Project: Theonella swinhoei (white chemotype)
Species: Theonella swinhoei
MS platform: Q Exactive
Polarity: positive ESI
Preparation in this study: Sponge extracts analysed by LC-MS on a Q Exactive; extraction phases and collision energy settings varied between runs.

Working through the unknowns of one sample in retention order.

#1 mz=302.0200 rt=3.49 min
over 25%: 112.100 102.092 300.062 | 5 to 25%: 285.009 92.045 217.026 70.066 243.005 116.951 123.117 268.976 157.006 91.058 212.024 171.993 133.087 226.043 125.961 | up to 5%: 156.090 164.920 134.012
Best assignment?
By mass alone: 70.066 C4H8N+.

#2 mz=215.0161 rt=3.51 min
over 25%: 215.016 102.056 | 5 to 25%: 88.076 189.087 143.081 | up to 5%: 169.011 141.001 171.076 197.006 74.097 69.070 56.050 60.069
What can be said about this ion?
The ion is C6H8NaO7+. This ion alone may not settle the call.

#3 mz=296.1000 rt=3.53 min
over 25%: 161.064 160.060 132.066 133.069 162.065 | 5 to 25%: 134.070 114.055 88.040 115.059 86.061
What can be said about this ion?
By mass alone: 132.066 C5H10NO3+, 114.055 C5H8NO2+, 88.040 C3H6NO2+, 86.061 C4H8NO+.

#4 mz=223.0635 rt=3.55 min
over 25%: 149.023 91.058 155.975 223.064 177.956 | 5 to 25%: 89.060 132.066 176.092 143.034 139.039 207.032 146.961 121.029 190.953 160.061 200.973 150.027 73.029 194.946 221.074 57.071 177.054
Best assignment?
By mass alone: 89.060 C4H9O2+, 73.029 C3H5O2+. Commonly read as 89.060 (polyethylene glycol unit), though other structures fit.

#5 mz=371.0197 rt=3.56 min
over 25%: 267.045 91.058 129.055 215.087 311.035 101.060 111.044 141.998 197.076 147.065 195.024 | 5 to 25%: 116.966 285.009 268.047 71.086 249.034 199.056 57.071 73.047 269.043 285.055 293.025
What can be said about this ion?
By mass alone: 129.055 C6H9O3+, 111.044 C6H7O2+, 101.060 C5H9O2+, 71.086 C5H11+.

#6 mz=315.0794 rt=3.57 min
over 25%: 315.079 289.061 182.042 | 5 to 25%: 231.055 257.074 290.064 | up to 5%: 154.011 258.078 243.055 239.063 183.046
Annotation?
The ion is C10H16N2NaO8+.

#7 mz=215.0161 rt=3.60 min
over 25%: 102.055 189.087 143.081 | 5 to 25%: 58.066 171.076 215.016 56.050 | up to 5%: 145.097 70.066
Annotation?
The ion is C6H8NaO7+. This ion alone may not settle the call. Much of the strong signal is not assigned to this ion.

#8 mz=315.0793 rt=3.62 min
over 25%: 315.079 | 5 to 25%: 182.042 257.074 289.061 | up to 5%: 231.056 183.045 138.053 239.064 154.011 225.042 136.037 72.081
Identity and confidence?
[M+Na]+ of C10H16N2O8, probably EDTA, O=C(O)CN(CCN(CC(=O)O)CC(=O)O)CC(=O)O. Class: Carboxylic acids and derivatives. Estimated probability 0.89.
Fragment ions: 72.081 = C4H10N+; 136.037 = C5H7NNaO2+ loss of C5H9NO6; 138.053 = C5H9NNaO2+ loss of C5H7NO6; 154.011 = C4H5NNaO4+ loss of C6H11NO4; 182.042 = C6H9NNaO4+ loss of C4H7NO4; 315.079 = precursor
Candidates for C10H16N2O8 [M+Na]+, with the chance of each: EDTA, O=C(O)CN(CCN(CC(=O)O)CC(=O)O)CC(=O)O: 89%; something else: 11%

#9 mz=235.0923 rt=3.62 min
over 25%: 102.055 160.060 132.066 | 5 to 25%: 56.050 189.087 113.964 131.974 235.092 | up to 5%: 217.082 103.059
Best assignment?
[M+H]+ of C8H14N2O6, probably Ethylenediaminetriacetic acid, O=C(O)CNCCN(CC(=O)O)CC(=O)O. Class: Carboxylic acids and derivatives. Estimated probability 0.71.
Fragment ions: 56.050 = C3H6N+ loss of C5H9NO6; 102.055 = C4H8NO2+ loss of C4H7NO4; 132.066 = C5H10NO3+ loss of C3H5NO3; 160.060 = C6H10NO4+ loss of C2H5NO2; 189.087 = C7H13N2O4+ loss of CH2O2; 217.082 = C8H13N2O5+ loss of H2O; 235.092 = precursor
Candidates for C8H14N2O6 [M+H]+, with the chance of each: Ethylenediaminetriacetic acid, O=C(O)CNCCN(CC(=O)O)CC(=O)O: 71%; something else: 29%

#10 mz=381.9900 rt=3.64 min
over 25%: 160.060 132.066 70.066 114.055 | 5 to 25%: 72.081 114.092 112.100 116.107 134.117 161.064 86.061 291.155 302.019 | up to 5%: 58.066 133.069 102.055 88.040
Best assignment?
By mass alone: 132.066 C5H10NO3+, 116.107 C6H14NO+, 114.092 C6H12NO+, 114.055 C5H8NO2+, 86.061 C4H8NO+, 72.081 C4H10N+, 70.066 C4H8N+. Commonly read as 70.066 (proline immonium), though other structures fit.

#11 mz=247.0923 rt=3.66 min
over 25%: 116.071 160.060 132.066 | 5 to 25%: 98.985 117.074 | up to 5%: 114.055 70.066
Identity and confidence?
Best ion formula, uncertain: C9H15N2O6+. Estimated probability 0.76.
Fragment ions: 70.066 = C4H8N+ loss of C5H7NO6; 114.055 = C5H8NO2+ loss of C4H7NO4; 116.071 = C5H10NO2+ loss of C4H5NO4; 132.066 = C5H10NO3+ loss of C4H5NO3; 160.060 = C6H10NO4+ loss of C3H5NO2

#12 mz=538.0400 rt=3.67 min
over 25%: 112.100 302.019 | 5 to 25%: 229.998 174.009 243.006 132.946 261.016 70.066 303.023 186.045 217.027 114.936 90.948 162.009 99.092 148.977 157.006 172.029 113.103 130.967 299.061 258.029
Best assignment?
By mass alone: 99.092 C5H11N2+, 70.066 C4H8N+.

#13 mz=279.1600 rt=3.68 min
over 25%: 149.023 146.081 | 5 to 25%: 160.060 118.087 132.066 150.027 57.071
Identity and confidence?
By mass alone: 118.087 C5H12NO2+.

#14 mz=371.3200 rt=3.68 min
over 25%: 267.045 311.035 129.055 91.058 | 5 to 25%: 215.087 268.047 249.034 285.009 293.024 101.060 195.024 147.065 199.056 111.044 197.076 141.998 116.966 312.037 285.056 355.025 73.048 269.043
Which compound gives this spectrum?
By mass alone: 129.055 C6H9O3+, 111.044 C6H7O2+, 101.060 C5H9O2+.

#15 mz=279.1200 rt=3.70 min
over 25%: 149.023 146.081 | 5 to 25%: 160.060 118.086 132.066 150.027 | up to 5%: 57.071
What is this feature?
By mass alone: 132.066 C5H10NO3+, 118.086 C5H12NO2+.

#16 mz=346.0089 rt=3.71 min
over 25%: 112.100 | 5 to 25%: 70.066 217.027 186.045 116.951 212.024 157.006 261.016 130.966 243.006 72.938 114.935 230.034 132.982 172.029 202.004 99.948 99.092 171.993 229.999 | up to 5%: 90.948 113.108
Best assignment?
Reads as iron adduct ion (FeC10H14N2O8+). Estimated probability 0.84.

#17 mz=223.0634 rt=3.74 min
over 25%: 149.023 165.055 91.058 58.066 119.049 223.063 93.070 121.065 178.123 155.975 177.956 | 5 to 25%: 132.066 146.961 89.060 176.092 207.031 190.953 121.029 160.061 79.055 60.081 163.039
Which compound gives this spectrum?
By mass alone: 121.065 C8H9O+, 93.070 C7H9+, 89.060 C4H9O2+, 79.055 C6H7+. Commonly read as 89.060 (polyethylene glycol unit), though other structures fit.

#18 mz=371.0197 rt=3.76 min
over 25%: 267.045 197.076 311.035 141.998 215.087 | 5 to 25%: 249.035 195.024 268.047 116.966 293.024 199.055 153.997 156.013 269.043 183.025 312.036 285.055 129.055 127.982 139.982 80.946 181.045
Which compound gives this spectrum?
By mass alone: 129.055 C6H9O3+.

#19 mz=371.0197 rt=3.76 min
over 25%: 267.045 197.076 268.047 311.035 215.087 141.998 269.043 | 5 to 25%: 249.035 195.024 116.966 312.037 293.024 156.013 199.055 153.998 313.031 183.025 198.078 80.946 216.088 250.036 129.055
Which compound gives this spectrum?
By mass alone: 129.055 C6H9O3+.

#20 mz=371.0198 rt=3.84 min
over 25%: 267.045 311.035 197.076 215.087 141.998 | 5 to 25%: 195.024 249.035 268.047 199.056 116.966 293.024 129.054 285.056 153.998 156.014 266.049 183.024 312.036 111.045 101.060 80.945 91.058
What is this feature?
By mass alone: 111.045 C6H7O2+, 101.060 C5H9O2+.

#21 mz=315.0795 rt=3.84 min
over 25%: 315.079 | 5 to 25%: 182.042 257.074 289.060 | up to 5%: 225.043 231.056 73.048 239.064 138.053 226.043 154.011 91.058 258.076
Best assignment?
[M+Na]+ of C10H16N2O8, probably EDTA, O=C(O)CN(CCN(CC(=O)O)CC(=O)O)CC(=O)O.

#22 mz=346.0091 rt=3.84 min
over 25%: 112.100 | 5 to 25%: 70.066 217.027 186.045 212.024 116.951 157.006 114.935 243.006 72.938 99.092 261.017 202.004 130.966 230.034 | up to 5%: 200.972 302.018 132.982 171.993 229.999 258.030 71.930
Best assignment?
By mass alone: 99.092 C5H11N2+, 70.066 C4H8N+. Commonly read as 70.066 (proline immonium), though other structures fit.
